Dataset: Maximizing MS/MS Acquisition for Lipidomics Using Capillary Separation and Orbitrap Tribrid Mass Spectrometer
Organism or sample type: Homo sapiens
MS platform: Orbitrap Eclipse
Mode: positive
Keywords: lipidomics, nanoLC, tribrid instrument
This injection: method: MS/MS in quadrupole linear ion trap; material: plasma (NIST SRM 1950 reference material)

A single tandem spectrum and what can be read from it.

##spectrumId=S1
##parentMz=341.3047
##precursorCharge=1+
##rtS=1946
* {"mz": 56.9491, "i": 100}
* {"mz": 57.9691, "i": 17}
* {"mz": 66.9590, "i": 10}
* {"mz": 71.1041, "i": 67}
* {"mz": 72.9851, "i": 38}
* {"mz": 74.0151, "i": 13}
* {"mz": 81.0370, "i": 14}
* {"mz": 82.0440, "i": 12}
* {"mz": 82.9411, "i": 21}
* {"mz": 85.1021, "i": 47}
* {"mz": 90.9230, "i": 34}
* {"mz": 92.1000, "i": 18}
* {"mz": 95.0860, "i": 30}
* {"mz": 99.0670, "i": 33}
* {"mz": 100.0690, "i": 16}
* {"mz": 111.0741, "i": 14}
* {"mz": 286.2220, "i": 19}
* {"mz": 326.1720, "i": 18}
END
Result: Best ion formula, uncertain: C21H41O3+. Some main peaks are unassigned, so the spectrum may be mixed.
